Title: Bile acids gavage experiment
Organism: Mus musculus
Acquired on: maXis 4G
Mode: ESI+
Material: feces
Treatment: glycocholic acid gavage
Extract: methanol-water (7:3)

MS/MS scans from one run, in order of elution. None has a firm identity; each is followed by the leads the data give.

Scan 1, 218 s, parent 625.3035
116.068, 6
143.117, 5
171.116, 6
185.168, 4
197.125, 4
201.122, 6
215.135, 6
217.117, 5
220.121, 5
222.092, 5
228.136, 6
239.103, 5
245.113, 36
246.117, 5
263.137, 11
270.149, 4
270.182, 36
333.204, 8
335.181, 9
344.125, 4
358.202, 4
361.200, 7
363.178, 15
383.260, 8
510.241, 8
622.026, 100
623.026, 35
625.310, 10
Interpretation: Ion formula probably C29H45N4O11+. A better scan would help confirm this. Some main peaks are unassigned, so the spectrum may be mixed.

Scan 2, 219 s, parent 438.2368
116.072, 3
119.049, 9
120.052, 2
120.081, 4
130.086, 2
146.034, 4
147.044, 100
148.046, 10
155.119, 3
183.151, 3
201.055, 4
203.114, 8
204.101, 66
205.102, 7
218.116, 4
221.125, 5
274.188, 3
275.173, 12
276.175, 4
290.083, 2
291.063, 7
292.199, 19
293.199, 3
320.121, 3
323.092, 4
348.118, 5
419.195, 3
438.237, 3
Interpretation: Likely Dicoumaroyl Spermidine, O=C(C=Cc1ccc(O)cc1)NCCCCNCCCNC(=O)C=Cc1ccc(O)cc1 (C25H31N3O4, [M+H]+).
Peak assignments: 438.237: precursor; 201.055: C12H9O3+; 147.044: C9H7O2+ coumaroyl acylium; 119.049: C8H7O+ (piece *C=Cc1ccc(O)cc1)
Possible structures for C25H31N3O4 [M+H]+ (probability): Dicoumaroyl Spermidine, O=C(C=Cc1ccc(O)cc1)NCCCCNCCCNC(=O)C=Cc1ccc(O)cc1, p=76%; O=C1CC(c2ccc(O)cc2)NCCCN(C(=O)C=Cc2ccc(O)cc2)CCCCN1, p=7%; none of these, p=17%

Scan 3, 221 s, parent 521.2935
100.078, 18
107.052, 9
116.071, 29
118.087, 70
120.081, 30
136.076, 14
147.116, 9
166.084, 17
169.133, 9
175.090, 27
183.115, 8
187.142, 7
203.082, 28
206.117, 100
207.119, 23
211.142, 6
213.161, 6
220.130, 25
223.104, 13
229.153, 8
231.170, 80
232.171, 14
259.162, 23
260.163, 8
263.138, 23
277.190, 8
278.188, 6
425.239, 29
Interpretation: Ion C26H41N4O7+, likely [M+H]+ of C26H40N4O7; structure open. A better scan would help confirm this.
Peak assignments: 425.239: C20H33N4O6+; 278.188: C15H24N3O2+; 263.138: C14H19N2O3+; 231.170: C11H23N2O3+; 223.104: C6H15N4O5+; 220.130: C8H18N3O4+; 213.161: C11H21N2O2+; 211.142: C6H19N4O4+; 203.082: C11H11N2O2+; 169.133: C9H17N2O+; 136.076: C8H10NO+; 120.081: C8H10N+; 118.087: C5H12NO2+; 116.071: C5H10NO2+

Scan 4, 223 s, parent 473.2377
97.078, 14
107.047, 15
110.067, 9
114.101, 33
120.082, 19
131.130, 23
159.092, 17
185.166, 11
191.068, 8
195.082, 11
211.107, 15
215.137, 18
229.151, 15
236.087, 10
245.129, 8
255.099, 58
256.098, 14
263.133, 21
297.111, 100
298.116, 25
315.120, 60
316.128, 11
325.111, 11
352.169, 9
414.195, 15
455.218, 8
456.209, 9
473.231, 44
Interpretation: Ion formula probably C24H33N4O6+.
Peak assignments: 325.111: C22H15NO2+•; 316.128: C16H18N3O4+; 315.120: C16H17N3O4+•; 263.133: C18H17NO+•; 256.098: C15H14NO3+; 255.099: C11H15N2O5+; 245.129: C14H17N2O2+; 236.087: C7H14N3O6+; 211.107: C10H15N2O3+; 191.068: C6H11N2O5+; 185.166: C10H21N2O+; 159.092: C10H11N2+; 131.130: C5H15N4+; 120.082: C8H10N+; 107.047: C5H5N3+•

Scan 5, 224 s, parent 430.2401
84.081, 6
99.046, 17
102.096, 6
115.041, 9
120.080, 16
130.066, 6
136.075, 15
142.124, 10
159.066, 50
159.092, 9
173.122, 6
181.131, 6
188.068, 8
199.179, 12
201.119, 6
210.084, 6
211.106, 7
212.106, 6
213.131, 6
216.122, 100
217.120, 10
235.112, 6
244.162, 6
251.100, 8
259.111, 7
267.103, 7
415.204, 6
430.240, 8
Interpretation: Ion formula probably C22H32N5O4+. A better scan would help confirm this.
Peak assignments: 267.103: C17H15O3+; 259.111: C19H15O+; 235.112: C17H15O+; 217.120: C9H17N2O4+; 188.068: C6H10N3O4+; 181.131: C5H17N4O3+; 159.092: C10H11N2+; 130.066: C9H8N+; 120.080: C8H10N+; 84.081: C5H10N+

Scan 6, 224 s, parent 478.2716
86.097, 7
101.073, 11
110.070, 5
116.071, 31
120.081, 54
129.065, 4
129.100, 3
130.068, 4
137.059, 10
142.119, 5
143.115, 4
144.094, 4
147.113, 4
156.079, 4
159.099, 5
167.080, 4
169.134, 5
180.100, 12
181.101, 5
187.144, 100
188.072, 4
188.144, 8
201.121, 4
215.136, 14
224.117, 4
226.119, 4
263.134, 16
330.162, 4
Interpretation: By mass alone: 120.081 C8H10N+, 116.071 C5H10NO2+, 86.097 C5H12N+. Often a marker: 120.081 (phenylalanine immonium); isomers are possible.

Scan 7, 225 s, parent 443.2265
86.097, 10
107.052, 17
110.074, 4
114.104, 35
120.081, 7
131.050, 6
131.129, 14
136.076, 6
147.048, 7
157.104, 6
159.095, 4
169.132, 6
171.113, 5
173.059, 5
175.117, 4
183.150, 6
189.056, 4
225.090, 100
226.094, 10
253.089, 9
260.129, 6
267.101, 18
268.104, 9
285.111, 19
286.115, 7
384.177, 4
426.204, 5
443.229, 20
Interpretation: Ion C23H31N4O5+, likely [M+H]+ of C23H30N4O5; structure open.
Peak assignments: 443.229: precursor; 426.204: C23H28N3O5+; 267.101: C17H15O3+; 260.129: C15H18NO3+; 225.090: C13H11N3O+•; 183.150: C10H19N2O+; 173.059: C11H9O2+; 171.113: C8H15N2O2+; 136.076: C8H10NO+; 131.129: C5H15N4+; 131.050: C9H7O+; 120.081: C8H10N+; 86.097: C5H12N+

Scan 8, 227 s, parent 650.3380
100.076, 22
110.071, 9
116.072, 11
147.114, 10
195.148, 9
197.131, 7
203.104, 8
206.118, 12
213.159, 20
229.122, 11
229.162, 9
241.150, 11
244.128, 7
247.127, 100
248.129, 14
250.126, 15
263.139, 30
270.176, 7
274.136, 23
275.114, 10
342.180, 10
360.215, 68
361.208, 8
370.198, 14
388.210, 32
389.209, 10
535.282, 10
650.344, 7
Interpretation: Ion C31H48N5O10+, likely [M+H]+ of C31H47N5O10; structure open.
Peak assignments: 650.344: precursor; 389.209: C21H29N2O5+; 370.198: C17H28N3O6+; 361.208: C15H29N4O6+; 360.215: C16H30N3O6+; 270.176: C8H24N5O5+; 263.139: C14H19N2O3+; 244.128: C10H18N3O4+; 241.150: C7H21N4O5+; 229.122: C15H17O2+; 213.159: C11H21N2O2+; 206.118: C12H16NO2+; 203.104: C8H15N2O4+; 147.114: C6H15N2O2+; 110.071: C5H8N3+; 100.076: C5H10NO+

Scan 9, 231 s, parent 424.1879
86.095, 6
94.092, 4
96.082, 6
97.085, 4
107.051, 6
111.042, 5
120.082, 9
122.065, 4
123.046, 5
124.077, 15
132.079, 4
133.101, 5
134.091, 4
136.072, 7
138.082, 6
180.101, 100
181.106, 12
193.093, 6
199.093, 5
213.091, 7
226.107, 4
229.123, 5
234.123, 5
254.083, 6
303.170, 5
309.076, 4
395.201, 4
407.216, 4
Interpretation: By mass alone: 133.101 C10H13+, 124.077 C7H10NO+, 120.082 C8H10N+, 96.082 C6H10N+. Formula candidates: C20H30N3O5S+ (88% of fragment height).

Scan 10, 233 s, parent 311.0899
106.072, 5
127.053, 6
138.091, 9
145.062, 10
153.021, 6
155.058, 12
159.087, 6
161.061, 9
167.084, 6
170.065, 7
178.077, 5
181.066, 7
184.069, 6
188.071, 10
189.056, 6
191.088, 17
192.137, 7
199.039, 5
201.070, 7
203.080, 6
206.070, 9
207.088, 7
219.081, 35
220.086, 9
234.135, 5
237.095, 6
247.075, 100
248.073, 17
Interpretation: Composition C18H15O5+; not identified further. A better scan would help confirm this.
Peak assignments: 247.075: C17H11O2+; 219.081: C16H11O+; 201.070: C16H9+; 199.039: C12H7O3+; 189.056: C11H9O3+; 181.066: C13H9O+; 161.061: C10H9O2+

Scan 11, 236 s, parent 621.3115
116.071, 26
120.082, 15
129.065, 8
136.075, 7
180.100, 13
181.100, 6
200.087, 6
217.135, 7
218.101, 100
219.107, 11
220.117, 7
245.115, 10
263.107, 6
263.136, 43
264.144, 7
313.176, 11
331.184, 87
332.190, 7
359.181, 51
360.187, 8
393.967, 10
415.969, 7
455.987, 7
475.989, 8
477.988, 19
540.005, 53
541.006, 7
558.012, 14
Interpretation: Ion C30H45N4O10+, likely [M+H]+ of C30H44N4O10; structure open.
Peak assignments: 359.181: C16H27N2O7+; 331.184: C10H27N4O8+; 313.176: C15H25N2O5+; 264.144: C11H22NO6+; 263.136: C9H19N4O5+; 263.107: C18H15O2+; 245.115: C10H17N2O5+; 217.135: C13H17N2O+; 200.087: C4H14N3O6+; 116.071: C5H10NO2+

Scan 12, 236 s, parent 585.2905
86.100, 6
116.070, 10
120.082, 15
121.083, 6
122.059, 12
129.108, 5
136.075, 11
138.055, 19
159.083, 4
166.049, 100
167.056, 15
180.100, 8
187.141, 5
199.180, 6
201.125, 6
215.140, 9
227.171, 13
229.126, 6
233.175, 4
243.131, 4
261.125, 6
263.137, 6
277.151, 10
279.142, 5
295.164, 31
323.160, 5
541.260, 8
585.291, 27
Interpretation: By mass alone: 120.082 C8H10N+, 116.070 C5H10NO2+.

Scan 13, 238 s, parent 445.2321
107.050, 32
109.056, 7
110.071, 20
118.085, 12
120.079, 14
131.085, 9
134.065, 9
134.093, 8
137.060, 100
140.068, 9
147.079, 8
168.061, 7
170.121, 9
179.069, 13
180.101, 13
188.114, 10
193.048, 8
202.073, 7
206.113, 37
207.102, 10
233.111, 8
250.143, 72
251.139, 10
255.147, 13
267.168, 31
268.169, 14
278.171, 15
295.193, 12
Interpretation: Tentatively JBIR-94, COc1cc(CCC(=O)NCCCCNC(=O)CCc2ccc(O)c(OC)c2)ccc1O (C24H32N2O6, [M+H]+). A better scan would help confirm this.
Peak assignments: 295.193: C20H25NO+•; 255.147: C13H21NO4+•; 251.139: C13H19N2O3+; 250.143: C14H20NO3+; 207.102: C12H15O3+; 180.101: C10H14NO2+; 137.060: C8H9O2+; 131.085: C10H11+; 107.050: C7H7O+
Possible structures for C24H32N2O6 [M+H]+ (probability): JBIR-94, COc1cc(CCC(=O)NCCCCNC(=O)CCc2ccc(O)c(OC)c2)ccc1O, p=60%; none of these, p=40%

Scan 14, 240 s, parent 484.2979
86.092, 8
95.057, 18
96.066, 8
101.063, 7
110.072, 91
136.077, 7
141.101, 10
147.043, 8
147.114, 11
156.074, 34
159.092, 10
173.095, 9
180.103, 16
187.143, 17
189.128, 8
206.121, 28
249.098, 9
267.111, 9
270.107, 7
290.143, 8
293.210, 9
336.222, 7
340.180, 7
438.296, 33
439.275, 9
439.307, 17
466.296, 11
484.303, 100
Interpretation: Mass differences fit CH2O2 to 438.296.

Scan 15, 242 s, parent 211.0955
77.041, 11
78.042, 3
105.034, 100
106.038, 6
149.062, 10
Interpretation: Likely 2-(2-Hydroxyethoxy)ethyl benzoate, O=C(OCCOCCO)c1ccccc1 (C11H14O4, [M+H]+). Class: Benzene and substituted derivatives. A better scan would help confirm this.
Peak assignments: 105.034: C7H5O+ benzoyl
Possible structures for C11H14O4 [M+H]+ (probability): 2-(2-Hydroxyethoxy)ethyl benzoate, O=C(OCCOCCO)c1ccccc1, p=71%; none of these, p=29%

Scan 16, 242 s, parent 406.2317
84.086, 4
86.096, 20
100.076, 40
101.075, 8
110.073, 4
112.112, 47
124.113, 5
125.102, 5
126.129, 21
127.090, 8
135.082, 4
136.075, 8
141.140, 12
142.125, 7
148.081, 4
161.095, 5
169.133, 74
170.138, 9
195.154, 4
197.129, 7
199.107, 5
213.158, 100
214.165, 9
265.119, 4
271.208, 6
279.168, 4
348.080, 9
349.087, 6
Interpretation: Ion formula probably C21H32N3O5+.
Peak assignments: 271.208: C19H27O+; 265.119: C13H17N2O4+; 199.107: C9H15N2O3+; 197.129: C10H17N2O2+; 169.133: C9H17N2O+; 141.140: C8H17N2+; 136.075: C8H10NO+; 126.129: C8H16N+; 124.113: C8H14N+; 112.112: C7H14N+; 100.076: C5H10NO+; 86.096: C5H12N+

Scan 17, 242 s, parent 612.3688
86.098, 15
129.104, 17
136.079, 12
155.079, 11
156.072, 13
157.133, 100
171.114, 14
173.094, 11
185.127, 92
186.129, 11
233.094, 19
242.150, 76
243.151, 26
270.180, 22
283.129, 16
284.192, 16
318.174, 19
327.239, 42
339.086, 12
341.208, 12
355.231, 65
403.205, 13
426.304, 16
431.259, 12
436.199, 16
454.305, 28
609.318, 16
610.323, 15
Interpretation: Ion C28H50N7O8+, likely [M+H]+ of C28H49N7O8; structure open. A better scan would help confirm this.
Peak assignments: 436.199: C22H30NO8+; 431.259: C18H35N6O6+; 403.205: C16H29N5O7+•; 341.208: C17H29N2O5+; 327.239: C16H31N4O3+; 284.192: C9H26N5O5+; 242.150: C11H20N3O3+; 233.094: C15H11N3+•; 173.094: C7H13N2O3+; 171.114: C8H15N2O2+; 157.133: C8H17N2O+

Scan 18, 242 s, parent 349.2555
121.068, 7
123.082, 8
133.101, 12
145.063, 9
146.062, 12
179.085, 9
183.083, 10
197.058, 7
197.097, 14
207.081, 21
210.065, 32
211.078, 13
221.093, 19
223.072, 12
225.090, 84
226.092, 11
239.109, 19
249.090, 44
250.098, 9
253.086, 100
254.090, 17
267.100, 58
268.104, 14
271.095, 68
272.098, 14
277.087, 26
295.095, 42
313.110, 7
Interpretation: By mass alone: 123.082 C8H11O+.

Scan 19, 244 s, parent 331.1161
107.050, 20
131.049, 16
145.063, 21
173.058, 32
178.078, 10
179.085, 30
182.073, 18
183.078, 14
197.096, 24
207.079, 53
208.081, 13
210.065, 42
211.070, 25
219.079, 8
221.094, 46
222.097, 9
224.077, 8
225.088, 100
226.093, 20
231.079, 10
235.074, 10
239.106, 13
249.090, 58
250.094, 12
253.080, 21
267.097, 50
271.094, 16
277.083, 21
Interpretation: Composition C18H19O6+; not identified further. Another ion of the same compound would help confirm this.
